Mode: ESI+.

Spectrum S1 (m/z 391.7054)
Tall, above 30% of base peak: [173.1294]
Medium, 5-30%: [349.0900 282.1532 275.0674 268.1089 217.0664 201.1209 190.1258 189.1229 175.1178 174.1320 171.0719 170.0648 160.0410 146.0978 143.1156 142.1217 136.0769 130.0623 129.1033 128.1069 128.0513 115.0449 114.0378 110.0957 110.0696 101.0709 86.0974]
By mass alone: 128.1069 C7H14NO+, 101.0709 C4H9N2O+. Retention time: 2.6 min.

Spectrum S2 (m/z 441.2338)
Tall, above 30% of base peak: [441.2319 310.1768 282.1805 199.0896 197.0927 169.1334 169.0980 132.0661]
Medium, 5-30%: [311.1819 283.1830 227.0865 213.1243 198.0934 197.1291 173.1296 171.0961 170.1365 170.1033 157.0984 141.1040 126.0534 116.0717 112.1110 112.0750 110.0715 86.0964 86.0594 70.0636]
By mass alone: 169.1334 C9H17N2O+, 132.0661 C5H10NO3+, 110.0715 C5H8N3+, 86.0964 C5H12N+. Retention time: 2.6 min.

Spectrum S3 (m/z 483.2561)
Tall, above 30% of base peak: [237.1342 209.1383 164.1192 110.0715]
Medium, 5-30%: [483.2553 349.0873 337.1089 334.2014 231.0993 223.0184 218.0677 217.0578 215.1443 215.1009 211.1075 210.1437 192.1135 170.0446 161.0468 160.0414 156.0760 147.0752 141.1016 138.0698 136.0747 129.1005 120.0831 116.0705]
By mass alone: 116.0705 C5H10NO2+, 110.0715 C5H8N3+. Possible markers: 110.0715 (histidine immonium). Retention time: 2.6 min.

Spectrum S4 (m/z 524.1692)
Tall, above 30% of base peak: [198.0581 [C9H12NO2S+] 165.0662 [C8H9N2O2+] 151.0992 [C9H13NO+•] 136.0758 [C8H10NO+]]
Medium, 5-30%: [294.1082 [C13H16N3O5+] 199.0616 195.0228 181.0547 180.0480 [C9H10NOS+] 168.1022 [C9H14NO2+] 152.1032 150.0910 [C9H12NO+]]
Short, below 5%: [327.1173 266.1154 166.0705 137.0794]
Ion formula probably C23H30N3O9S+. Retention time: 2.8 min.

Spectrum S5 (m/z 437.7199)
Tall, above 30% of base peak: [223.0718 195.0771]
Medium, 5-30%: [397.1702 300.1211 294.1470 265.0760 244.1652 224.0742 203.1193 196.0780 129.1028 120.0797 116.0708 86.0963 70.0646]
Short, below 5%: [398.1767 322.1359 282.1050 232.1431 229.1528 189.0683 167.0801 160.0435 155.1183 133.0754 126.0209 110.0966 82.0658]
By mass alone: 129.1028 C6H13N2O+, 116.0708 C5H10NO2+, 86.0963 C5H12N+, 70.0646 C4H8N+. Retention time: 2.8 min.

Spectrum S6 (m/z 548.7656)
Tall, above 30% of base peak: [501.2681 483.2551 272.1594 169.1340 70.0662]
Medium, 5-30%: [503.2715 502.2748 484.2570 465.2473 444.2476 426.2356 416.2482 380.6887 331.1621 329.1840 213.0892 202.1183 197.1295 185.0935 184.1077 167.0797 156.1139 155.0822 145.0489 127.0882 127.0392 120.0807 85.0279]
By mass alone: 169.1340 C9H17N2O+, 155.0822 C7H11N2O2+, 127.0392 C6H7O3+, 120.0807 C8H10N+, 85.0279 C4H5O2+. Retention time: 2.8 min.

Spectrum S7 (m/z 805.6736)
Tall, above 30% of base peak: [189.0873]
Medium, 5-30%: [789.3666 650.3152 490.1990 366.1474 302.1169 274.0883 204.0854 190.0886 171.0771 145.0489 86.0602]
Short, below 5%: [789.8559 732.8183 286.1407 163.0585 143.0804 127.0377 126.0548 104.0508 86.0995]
By mass alone: 171.0771 C7H11N2O3+, 86.0602 C4H8NO+. Retention time: 2.8 min.

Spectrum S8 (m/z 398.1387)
Tall, above 30% of base peak: [349.0855 [C16H17N2O5S+ (loss of CH7NO)] 217.0614 [C11H9N2O3+ (loss of C6H15NO3S)] 160.0430 [C6H10NO2S+]]
Medium, 5-30%: [331.0752 [C16H15N2O4S+ (loss of CH9NO2)] 321.0930 301.1175 [C16H17N2O4+ (loss of CH7NO2S)] 275.0850 [C14H15N2O2S+ (loss of C3H9NO4)] 255.0437 [C10H11N2O4S+ (loss of C7H13NO2)] 249.0865 [C12H13N2O4+ (loss of C5H11NO2S)] 248.0796 247.0742 243.0433 [C9H11N2O4S+ (loss of C8H13NO2)] 221.0917 [C11H13N2O3+ (loss of C6H11NO3S)] 194.0809 [C10H12NO3+] 190.0498 [C10H8NO3+] 189.0664 [C10H9N2O2+] 187.0540 171.0768 [C7H11N2O3+] 162.0543 [C9H8NO2+] 159.1143 134.0612 127.0500 [C5H7N2O2+] 116.0705 [C5H10NO2+] 114.0380 [C5H8NS+] 107.0488 [C7H7O+] 87.0265 [C4H7S+] 86.0975 70.0661 [C4H8N+]]
Ion formula probably C17H24N3O6S+. Retention time: 2.9 min.
Ranked candidates: COC(=O)C(NC(=O)C(N)c1ccc(O)cc1)C1NC(C(=O)O)C(C)(C)S1 as [M+H]+ (30%); COC1(NC(=O)Cc2ccccc2O)C(=O)N2C(C(=O)O)C(C)(C)SC21 as [M+NH4]+ (7%); COC1(NC(=O)Cc2cccc(O)c2)C(=O)N2C(C(=O)O)C(C)(C)SC21 as [M+NH4]+ (3%); COC1(NC(=O)COc2ccccc2)C(=O)N2C(C(=O)O)C(C)(C)SC21 as [M+NH4]+ (3%); none of these (57%)

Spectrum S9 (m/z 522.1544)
Tall, above 30% of base peak: [346.1219 [C17H20N3O3S+ (loss of C6H8O6)] 182.0636 [C9H12NOS+]]
Medium, 5-30%: [522.1539 [precursor] 348.1201 347.1245 313.1430 165.0658 [C8H9N2O2+] 151.0988 150.0910 [C9H12NO+] 120.0810 [C8H10N+]]
Short, below 5%: [183.0666 136.0760]
Ion C23H28N3O9S+, likely [M+H]+ of C23H27N3O9S; structure open. Likely class: Organooxygen compounds. Retention time: 2.9 min.

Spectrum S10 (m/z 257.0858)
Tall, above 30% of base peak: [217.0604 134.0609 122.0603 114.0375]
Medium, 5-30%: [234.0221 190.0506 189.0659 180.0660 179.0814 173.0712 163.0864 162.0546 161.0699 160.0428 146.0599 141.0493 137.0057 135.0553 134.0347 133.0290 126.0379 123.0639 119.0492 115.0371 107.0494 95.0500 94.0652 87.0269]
By mass alone: 107.0494 C7H7O+. Retention time: 3.0 min.

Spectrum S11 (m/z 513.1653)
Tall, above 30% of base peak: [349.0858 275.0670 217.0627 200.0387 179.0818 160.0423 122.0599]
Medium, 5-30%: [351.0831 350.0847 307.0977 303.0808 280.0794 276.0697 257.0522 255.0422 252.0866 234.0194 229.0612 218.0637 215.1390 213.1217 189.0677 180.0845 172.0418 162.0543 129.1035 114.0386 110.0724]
By mass alone: 122.0599 C7H8NO+. Retention time: 3.0 min.

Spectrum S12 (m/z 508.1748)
Tall, above 30% of base peak: [346.1223 [C17H20N3O3S+ (loss of C6H10O5)] 182.0636 [C9H12NOS+]]
Medium, 5-30%: [508.1748 [precursor] 348.1219 [C13H22N3O6S+ (loss of C10H8O2)] 347.1251 313.1427 165.0660 [C8H9N2O2+] 151.0991 [C9H13NO+•] 150.0916 [C9H12NO+]]
Short, below 5%: [183.0667 136.0760 120.0806]
Ion formula probably C23H30N3O8S+. Retention time: 3.0 min.
Ranked candidates for C23H29N3O8S [M+H]+: COc1cc2[nH]c(SCc3ncc(C)c(OC)c3C)nc2cc1OC1OC(CO)C(O)C(O)C1O (in silico) (11%); none of these (89%)

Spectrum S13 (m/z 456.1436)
Tall, above 30% of base peak: [349.0849 [C16H17N2O5S+ (loss of C3H9NO3)] 217.0612 [C11H9N2O3+] 187.0532 [C7H11N2O2S+] 185.0558 [C7H9N2O4+] 160.0428 [C6H10NO2S+]]
Medium, 5-30%: [359.1235 [C18H19N2O6+ (loss of CH7NO2S)] 350.0873 331.0746 [C16H15N2O4S+ (loss of C3H11NO4)] 321.0891 [C12H19NO7S+•] 307.0915 306.0838 [C14H14N2O6+•] 305.0812 [C11H17N2O6S+ (loss of C8H9NO2)] 279.0990 275.0802 [C8H19O8S+ (loss of C11H7N3)] 255.0438 [C10H11N2O4S+] 252.0860 [C12H14NO5+] 243.0433 235.0706 [C11H11N2O4+] 234.0214 [C11H8NO3S+] 218.0622 191.0802 189.0668 [C10H9N2O2+] 162.0544 [C9H8NO2+] 161.0466 146.0456 [C5H8NO4+] 134.0597 [C8H8NO+] 114.0371 [C5H8NS+] 107.0493 [C7H7O+]]
Ion formula probably C19H26N3O8S+. Retention time: 3.0 min.

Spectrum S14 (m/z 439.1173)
Tall, above 30% of base peak: [160.0431 [C6H10NO2S+]]
Medium, 5-30%: [350.0897 349.0848 [C16H17N2O5S+ (loss of C3H6O3)] 255.0431 [C10H11N2O4S+ (loss of C9H12O4)] 243.0437 234.0217 [C11H8NO3S+] 217.0600 [C11H9N2O3+] 216.0568 189.0682 187.0549 185.0546 162.0540 161.0459 134.0596 [C8H8NO+] 133.0289 [C8H5O2+] 116.0706 [C5H10NO2+] 114.0365 [C5H8NS+] 107.0480 72.0796 70.0662]
Short, below 5%: [331.0711 [C19H11N2O4+ (loss of H12O4S)] 307.0971 [C11H19N2O6S+ (loss of C8H4O2)] 253.0860 235.0695 180.0623 146.0438 136.0754 [C8H10NO+] 121.0876]
Ion formula probably C19H23N2O8S+. Retention time: 3.0 min.

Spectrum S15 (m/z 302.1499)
Tall, above 30% of base peak: [159.0918 [C10H11N2+ (loss of C6H9NO3)] 132.0809 [C9H10N+ (loss of C7H10N2O3)]]
Medium, 5-30%: [170.0596 [C11H8NO+ (loss of C5H12N2O2)] 160.0945 144.0809 [C10H10N+ (loss of C6H10N2O3)] 142.0648 [C10H8N+ (loss of C6H12N2O3)] 130.0650 [C9H8N+ (loss of C7H12N2O3)] 116.0696 114.0551 [C5H8NO2+ (loss of C11H12N2O)] 99.0805 [C6H11O+] 81.0700 [C6H9+]]
Short, below 5%: [285.1216 133.0831 125.0711 117.0584]
[M+H]+ of C16H19N3O3; probably trp-pro, NC(Cc1c[nH]c2ccccc12)C(=O)N1CCCC1C(=O)O or a near isomer. Likely class: Carboxylic acids and derivatives. Retention time: 3.0 min.
Ranked candidates for C16H19N3O3 [M+H]+: trp-pro, NC(Cc1c[nH]c2ccccc12)C(=O)N1CCCC1C(=O)O (84%); none of these (16%)

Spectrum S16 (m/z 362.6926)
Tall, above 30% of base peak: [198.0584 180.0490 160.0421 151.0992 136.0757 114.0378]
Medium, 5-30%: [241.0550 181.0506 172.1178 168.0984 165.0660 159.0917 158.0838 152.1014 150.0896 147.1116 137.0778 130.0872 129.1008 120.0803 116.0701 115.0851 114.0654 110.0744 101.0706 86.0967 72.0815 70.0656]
By mass alone: 159.0917 C10H11N2+, 136.0757 C8H10NO+, 120.0803 C8H10N+, 101.0706 C4H9N2O+, 86.0967 C5H12N+, 70.0656 C4H8N+. Possible markers: 136.0757 (tyrosine immonium), 120.0803 (phenylalanine immonium), 86.0967 (leucine or isoleucine immonium). Retention time: 3.1 min.

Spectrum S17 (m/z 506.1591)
Tall, above 30% of base peak: [330.1275 [C17H20N3O2S+ (loss of C6H8O6)] 182.0640 [C9H12NOS+]]
Medium, 5-30%: [506.1600 [precursor] 346.1234 331.1305 297.1478 151.0997 150.0917 [C9H12NO+] 149.0709 [C8H9N2O+] 120.0807 [C8H10N+]]
Short, below 5%: [332.1241 183.0665]
Ion C23H28N3O8S+, likely [M+H]+ of C23H27N3O8S; structure open. Likely class: Benzimidazoles. Retention time: 3.2 min.

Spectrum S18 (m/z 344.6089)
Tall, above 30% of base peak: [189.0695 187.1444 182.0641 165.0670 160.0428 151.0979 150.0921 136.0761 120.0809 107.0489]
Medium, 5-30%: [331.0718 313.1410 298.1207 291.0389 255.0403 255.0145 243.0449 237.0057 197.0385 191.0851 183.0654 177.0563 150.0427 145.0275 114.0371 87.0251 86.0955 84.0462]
By mass alone: 136.0761 C8H10NO+, 120.0809 C8H10N+, 107.0489 C7H7O+. Possible markers: 136.0761 (tyrosine immonium), 120.0809 (phenylalanine immonium). Retention time: 3.2 min.

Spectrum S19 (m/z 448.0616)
Tall, above 30% of base peak: [368.1042 [C17H19N3NaO3S+ (loss of SO3)] 218.0117 [C7H8NO5S+]]
Medium, 5-30%: [369.1084 353.0842 350.1712 332.1719 307.1582 303.1457 285.0745 271.0589 219.0119 217.0023 215.1078 208.0796 [C11H14NOS+] 202.9878 [C7H4N2NaO2S+] 201.1175 189.0945 187.1093 [C11H16NaO+] 173.1285 155.1160 147.1162 [C11H15+] 141.1036 136.0772 120.0806 [C8H10N+] 113.0733 110.0698 [C3H9N3Na+] 86.0971 [C5H12N+] 84.0805 [C5H10N+]]
Ion C17H19N3NaO6S2+, likely [M+Na]+ of C17H19N3O6S2; structure open. This scan alone may not settle the call. Retention time: 3.3 min.

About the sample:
Organism or sample type: Acinonyx jubatus
MS platform: maXis
Health: healthy
Treatment: Special Beef diet
Material: feces
Project: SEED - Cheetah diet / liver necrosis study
Keywords: cheetah, liver, diet, food, fecal
